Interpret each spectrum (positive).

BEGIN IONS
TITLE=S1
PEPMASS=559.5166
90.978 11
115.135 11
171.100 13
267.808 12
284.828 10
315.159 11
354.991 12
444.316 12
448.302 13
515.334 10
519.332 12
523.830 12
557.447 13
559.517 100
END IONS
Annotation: Ion formula probably C34H68N2NaO2+. This ion alone may not settle the call. Retention time: 10.5 min.

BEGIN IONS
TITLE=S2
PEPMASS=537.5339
140.048 7
184.891 9
193.100 7
212.965 7
225.004 6
281.296 13 C18H37N2+
282.278 100 C18H36NO+
283.283 11
284.283 10
299.307 32 C18H39N2O+
311.113 8
371.172 21
489.816 7
535.394 8
END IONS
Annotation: Ion formula probably C34H69N2O2+. Confidence 0.58. Retention time: 10.6 min.
Structure candidates for C34H68N2O2 [M+H]+, most likely first: N-[2-(hexadecanoylamino)ethyl]hexadecanamide, CCCCCCCCCCCCCCCC(=O)NCCNC(=O)CCCCCCCCCCCCCCC, p=0.38; none of these, p=0.62

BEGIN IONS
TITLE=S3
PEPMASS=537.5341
119.880 8
139.108 7
264.274 16
281.291 21
282.278 100 C18H36NO+
283.283 30
299.305 19 C18H39N2O+
300.293 10
310.306 8
328.340 9
371.169 7
385.169 7
453.785 8
534.773 7
END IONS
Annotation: Ion formula probably C34H69N2O2+. Confidence 0.63. Retention time: 10.8 min.
Structure candidates for C34H68N2O2 [M+H]+, most likely first: N-[2-(hexadecanoylamino)ethyl]hexadecanamide, CCCCCCCCCCCCCCCC(=O)NCCNC(=O)CCCCCCCCCCCCCCC, p=0.20; none of these, p=0.80

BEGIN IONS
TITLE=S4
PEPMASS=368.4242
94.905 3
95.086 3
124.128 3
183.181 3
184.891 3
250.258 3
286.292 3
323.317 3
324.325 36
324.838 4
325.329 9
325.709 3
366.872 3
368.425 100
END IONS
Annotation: Ion formula probably C25H54N+. A better scan would help confirm this. Retention time: 11.5 min.

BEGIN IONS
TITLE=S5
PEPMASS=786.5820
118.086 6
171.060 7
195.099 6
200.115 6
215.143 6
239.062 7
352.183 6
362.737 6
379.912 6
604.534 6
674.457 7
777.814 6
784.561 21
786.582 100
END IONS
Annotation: By mass alone: 118.086 C5H12NO2+. Retention time: 12.5 min.

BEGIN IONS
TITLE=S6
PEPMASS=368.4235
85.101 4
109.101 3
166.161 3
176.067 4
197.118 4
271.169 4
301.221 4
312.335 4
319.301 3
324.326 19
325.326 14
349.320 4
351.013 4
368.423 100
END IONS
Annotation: By mass alone: 109.101 C8H13+, 85.101 C6H13+. Retention time: 12.5 min.

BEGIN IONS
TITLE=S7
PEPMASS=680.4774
439.205 19 C26H32O4P+
495.260 83 C30H40O4P+
496.273 20
551.326 100 C34H48O4P+
552.336 56
607.393 97 C38H56O4P+ (loss of C4H11N)
608.388 26 C37H55NO4P+ (loss of C5H12)
609.399 29
646.415 19
663.448 78 C42H64O4P+ (loss of NH3)
664.455 58
677.408 71
677.534 19
678.406 27
END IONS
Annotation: Ion formula probably C42H67NO4P+. Confidence 0.58. Retention time: 13.0 min.

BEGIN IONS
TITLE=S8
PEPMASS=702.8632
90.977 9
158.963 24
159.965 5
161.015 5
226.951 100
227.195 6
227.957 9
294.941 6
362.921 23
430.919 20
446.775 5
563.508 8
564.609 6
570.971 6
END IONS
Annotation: Likely salt cluster ion: C7H14O21P2Na9+. A better scan would help confirm this. Confidence 0.80. Retention time: 13.2 min.

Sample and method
Sample origin: Pseudomonas aeruginosa
Instrument: maXis
Preparation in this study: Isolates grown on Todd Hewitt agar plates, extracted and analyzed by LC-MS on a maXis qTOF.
Sample metadata: medium: Todd Hewitt agar; material: clinical isolate from cystic fibrosis patient
Title: CF Strains Todd Hewitt Agar
